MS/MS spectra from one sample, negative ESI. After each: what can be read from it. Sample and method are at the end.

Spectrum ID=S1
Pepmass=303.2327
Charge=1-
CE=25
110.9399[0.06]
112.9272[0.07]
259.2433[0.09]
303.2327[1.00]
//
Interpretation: The ion is C20H31O2-. This scan alone may not settle the call. Elutes at 839 s.

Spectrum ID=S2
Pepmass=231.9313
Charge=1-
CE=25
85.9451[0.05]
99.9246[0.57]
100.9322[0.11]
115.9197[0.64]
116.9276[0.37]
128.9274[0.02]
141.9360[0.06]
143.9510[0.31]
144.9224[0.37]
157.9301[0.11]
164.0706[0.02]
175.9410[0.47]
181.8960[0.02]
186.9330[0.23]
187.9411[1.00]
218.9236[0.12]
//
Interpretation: Reads as inorganic or metal-containing ion. Estimated probability 0.80. Elutes at 840 s.

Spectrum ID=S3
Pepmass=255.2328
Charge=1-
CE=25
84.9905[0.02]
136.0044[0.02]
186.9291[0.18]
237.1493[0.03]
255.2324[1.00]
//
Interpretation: Tentative composition C16H31O2-. May be an in-source fragment. Elutes at 841 s.

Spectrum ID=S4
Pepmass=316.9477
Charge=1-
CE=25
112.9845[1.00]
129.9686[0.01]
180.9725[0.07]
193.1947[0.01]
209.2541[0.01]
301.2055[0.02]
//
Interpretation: Reads as inorganic or metal-containing ion. Estimated probability 0.65. Elutes at 842 s.

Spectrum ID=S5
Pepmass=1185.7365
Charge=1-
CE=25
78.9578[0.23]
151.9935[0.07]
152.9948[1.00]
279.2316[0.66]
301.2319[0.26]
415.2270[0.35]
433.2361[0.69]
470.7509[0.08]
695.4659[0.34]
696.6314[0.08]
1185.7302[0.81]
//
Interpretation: Ion C63H111O16P2-, likely [M-H]- of C63H112O16P2; structure open. Likely class: Glycerophospholipids. Estimated probability 0.74. Elutes at 843 s.
Peak assignments: m/z 152.9948 C3H6O5P-; m/z 415.2270 C28H31O3-; m/z 433.2361 C21H38O7P-; m/z 695.4659 C39H68O8P-; m/z 1185.7302 C63H111O16P2- (precursor)
Candidates for C63H112O16P2 [M-H]-, with the chance of each: 43% CCCCCC=CCC=CCCCCCCCC(=O)OCC(O)COP(=O)(O)OCC(O)COP(=O)(O)OCC(COC(=O)CCCCCCCC=CCC=CCCCCC)OC(=O)CCCCCCCC=CCC=CCCCCC; 15% 1,2,2'-trilinoleoyl-,1'-monolysocardiolipin, CCCCCC=CCC=CCCCCCCCC(=O)OCC(COP(=O)(O)OCC(O)COP(=O)(O)OCC(CO)OC(=O)CCCCCCCC=CCC=CCCCCC)OC(=O)CCCCCCCC=CCC=CCCCCC; 42% something else

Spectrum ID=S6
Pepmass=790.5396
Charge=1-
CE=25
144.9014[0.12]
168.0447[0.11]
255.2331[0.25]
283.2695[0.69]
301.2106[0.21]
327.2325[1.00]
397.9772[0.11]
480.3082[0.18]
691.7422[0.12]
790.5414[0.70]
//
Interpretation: Ion C45H77NO8P-, likely [M-H]- of C45H78NO8P; structure open. This scan alone may not settle the call. Estimated probability 0.93. Elutes at 843 s.
Peak assignments: m/z 168.0447 C11H6NO-; m/z 255.2331 C16H31O2-; m/z 327.2325 C22H31O2-; m/z 480.3082 C23H47NO7P-; m/z 790.5414 C45H77NO8P- (precursor)

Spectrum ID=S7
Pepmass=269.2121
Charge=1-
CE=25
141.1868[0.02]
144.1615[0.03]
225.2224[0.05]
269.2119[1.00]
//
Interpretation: Tentative composition C16H29O3-. Elutes at 844 s.

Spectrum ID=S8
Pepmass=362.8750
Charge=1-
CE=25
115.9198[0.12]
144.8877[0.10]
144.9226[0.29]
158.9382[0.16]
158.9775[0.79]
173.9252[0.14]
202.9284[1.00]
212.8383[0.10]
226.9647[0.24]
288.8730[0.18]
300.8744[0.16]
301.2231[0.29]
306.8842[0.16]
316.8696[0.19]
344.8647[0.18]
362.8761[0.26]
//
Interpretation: Reads as inorganic or metal-containing ion. Estimated probability 0.80. Elutes at 844 s.

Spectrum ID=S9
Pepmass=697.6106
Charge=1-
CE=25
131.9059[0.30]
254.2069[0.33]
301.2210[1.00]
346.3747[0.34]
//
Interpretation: Reads as inorganic or metal-containing ion. This scan alone may not settle the call. Estimated probability 0.78. Elutes at 845 s.

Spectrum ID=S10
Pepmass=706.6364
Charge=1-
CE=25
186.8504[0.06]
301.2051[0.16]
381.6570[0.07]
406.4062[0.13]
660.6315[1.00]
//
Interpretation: The ion is C44H84NO5-. Elutes at 845 s.

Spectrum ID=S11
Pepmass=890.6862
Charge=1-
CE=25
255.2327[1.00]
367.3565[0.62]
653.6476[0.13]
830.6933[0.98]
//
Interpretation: Tentative composition C49H97NO10P-. Elutes at 846 s.

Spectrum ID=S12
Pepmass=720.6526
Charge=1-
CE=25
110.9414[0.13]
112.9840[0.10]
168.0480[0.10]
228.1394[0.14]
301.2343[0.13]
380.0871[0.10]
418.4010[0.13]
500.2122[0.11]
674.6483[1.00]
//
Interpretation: The ion is C45H86NO5-. This scan alone may not settle the call. Elutes at 847 s.

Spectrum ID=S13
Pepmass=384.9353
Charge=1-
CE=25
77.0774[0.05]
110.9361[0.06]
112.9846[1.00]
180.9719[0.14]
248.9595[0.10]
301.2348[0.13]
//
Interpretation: Reads as salt cluster ion (C6O6F9Na2-). Estimated probability 0.96. Elutes at 847 s.

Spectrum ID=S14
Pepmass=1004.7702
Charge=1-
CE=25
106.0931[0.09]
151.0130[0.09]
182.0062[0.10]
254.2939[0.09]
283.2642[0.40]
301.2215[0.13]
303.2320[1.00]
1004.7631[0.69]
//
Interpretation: Ion C59H107NO9P-, likely [M-H]- of C59H108NO9P; structure open. Likely class: Glycerophospholipids. This scan alone may not settle the call. Estimated probability 0.91. Elutes at 847 s.
Peak assignments: m/z 283.2642 C18H35O2-; m/z 303.2320 C20H31O2-; m/z 1004.7631 C59H107NO9P- (precursor)
Candidates for C59H108NO9P [M-H]-, with the chance of each: 30% CCC=CCC=CCC=CCC=CCCCCCCC(=O)OC(COC(=O)CCCCCCCCCCCCCCCCC)COP(=O)(O)OCCNC(=O)CCCCCCCCCCCCCCC; 9% CCC=CCC=CCC=CCC=CCCCCCCC(=O)OCC(COP(=O)(O)OCCNC(=O)CCCCCCCCCCCCCCC)OC(=O)CCCCCCCCCCCCCCCCC; 61% something else

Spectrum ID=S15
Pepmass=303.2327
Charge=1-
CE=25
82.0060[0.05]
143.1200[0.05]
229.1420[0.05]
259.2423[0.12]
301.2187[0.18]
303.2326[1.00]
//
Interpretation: Tentative composition C20H31O2-. This scan alone may not settle the call. Elutes at 847 s.

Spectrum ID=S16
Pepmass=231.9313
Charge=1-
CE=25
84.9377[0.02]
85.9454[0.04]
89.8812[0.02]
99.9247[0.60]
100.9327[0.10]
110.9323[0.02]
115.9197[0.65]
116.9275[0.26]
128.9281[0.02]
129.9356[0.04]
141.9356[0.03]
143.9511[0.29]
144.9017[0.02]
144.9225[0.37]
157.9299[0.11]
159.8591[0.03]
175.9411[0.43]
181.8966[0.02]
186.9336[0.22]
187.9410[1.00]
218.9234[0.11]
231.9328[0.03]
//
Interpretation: Reads as inorganic or metal-containing ion. Estimated probability 0.80. Elutes at 848 s.

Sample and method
Instrument: Thermo Q Exactive Plus Orbitrap
Preparation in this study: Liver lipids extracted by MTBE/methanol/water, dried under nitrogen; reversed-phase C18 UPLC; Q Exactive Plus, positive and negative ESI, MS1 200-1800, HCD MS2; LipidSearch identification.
Sample: method: negative mode, reversed phase C18; run type: pooled QC; chromatography: Reversed phase; ACQUITY UPLC CSH C18 (100 x 2.1mm,1.7um); material: Liver
Data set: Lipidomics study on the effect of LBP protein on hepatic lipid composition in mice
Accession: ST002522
